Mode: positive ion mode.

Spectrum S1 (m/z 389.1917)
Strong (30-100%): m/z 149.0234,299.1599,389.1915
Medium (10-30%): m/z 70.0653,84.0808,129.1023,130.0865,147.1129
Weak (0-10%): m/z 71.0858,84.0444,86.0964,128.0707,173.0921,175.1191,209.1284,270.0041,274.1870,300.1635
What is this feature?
Small ions: 173.0921 C7H13N2O3+, 147.1129 C6H15N2O2+, 130.0865 C6H12NO2+, 129.1023 C6H13N2O+, 128.0707 C6H10NO2+, 86.0964 C5H12N+, 84.0808 C5H10N+, 84.0444 C4H6NO+, 71.0858 C5H11+, 70.0653 C4H8N+. No formula scored well. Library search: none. Retention 15 s.

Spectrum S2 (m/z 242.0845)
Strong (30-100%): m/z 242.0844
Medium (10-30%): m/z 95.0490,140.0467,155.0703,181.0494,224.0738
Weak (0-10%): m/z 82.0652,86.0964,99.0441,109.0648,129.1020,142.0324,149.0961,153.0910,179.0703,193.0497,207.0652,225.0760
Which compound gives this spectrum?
Ion formula probably C11H16NO3S+. Estimated probability 0.52. Retention 85 s.
Annotated peaks: 82.0652 C5H8N+; 86.0964 C5H12N+; 95.0490 C6H7O+; 99.0441 C5H7O2+; 109.0648 C7H9O+; 140.0467 C7H8O3+•; 142.0324 C6H8NOS+; 149.0961 C10H13O+; 153.0910 C9H13O2+; 155.0703 C8H11O3+; 179.0703 C10H11O3+; 224.0738 C11H14NO2S+; 242.0844 C11H16NO3S+ precursor

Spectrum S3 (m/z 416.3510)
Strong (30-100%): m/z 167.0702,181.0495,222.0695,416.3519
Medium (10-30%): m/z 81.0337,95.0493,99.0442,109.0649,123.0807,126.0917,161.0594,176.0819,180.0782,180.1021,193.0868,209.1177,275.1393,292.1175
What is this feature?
Small ions: 126.0917 C7H12NO+, 123.0807 C8H11O+, 109.0649 C7H9O+, 99.0442 C5H7O2+, 95.0493 C6H7O+, 81.0337 C5H5O+. No formula scored well. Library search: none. Retention 206 s.

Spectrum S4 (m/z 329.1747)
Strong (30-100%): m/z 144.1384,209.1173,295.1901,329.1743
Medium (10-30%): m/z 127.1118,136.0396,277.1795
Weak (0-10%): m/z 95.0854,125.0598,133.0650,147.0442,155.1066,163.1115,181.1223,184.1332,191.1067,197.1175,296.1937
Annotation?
Composition C20H25O4+; not identified further. Retention 216 s.

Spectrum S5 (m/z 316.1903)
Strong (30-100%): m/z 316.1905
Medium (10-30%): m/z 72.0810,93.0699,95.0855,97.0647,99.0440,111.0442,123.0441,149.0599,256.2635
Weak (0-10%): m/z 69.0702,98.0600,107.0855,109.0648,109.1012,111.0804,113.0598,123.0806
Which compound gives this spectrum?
Ion formula probably C19H26NO3+. Estimated probability 0.83. Retention 253 s.
Annotated peaks: 69.0702 C5H9+; 72.0810 C4H10N+; 93.0699 C7H9+; 95.0855 C7H11+; 97.0647 C6H9O+; 98.0600 C5H8NO+; 99.0440 C5H7O2+; 107.0855 C8H11+; 109.0648 C7H9O+; 109.1012 C8H13+; 111.0442 C6H7O2+; 111.0804 C7H11O+; 113.0598 C6H9O2+; 123.0441 C7H7O2+; 123.0806 C8H11O+; 149.0599 C9H9O2+; 316.1905 C19H26NO3+ precursor

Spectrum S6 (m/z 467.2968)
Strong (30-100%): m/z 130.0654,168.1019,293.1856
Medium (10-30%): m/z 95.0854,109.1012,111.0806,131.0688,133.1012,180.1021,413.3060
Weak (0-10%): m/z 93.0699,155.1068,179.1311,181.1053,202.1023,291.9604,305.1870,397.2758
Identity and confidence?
Small ions: 155.1068 C9H15O2+, 133.1012 C10H13+, 130.0654 C9H8N+, 111.0806 C7H11O+, 109.1012 C8H13+, 95.0854 C7H11+, 93.0699 C7H9+. No formula scored well. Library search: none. Retention 256 s.

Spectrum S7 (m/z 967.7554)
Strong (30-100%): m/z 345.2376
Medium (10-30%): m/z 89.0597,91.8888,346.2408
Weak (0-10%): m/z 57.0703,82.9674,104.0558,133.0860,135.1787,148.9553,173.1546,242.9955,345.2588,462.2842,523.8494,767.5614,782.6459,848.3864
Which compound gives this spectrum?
Small ions: 89.0597 C4H9O2+, 57.0703 C4H9+. No formula scored well. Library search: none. Retention 358 s.

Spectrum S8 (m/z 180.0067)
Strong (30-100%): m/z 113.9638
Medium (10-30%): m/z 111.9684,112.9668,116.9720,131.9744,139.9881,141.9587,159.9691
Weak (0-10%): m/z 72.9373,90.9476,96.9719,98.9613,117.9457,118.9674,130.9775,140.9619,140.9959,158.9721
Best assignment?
Likely inorganic or metal-containing ion. Estimated probability 0.80. Retention 502 s.

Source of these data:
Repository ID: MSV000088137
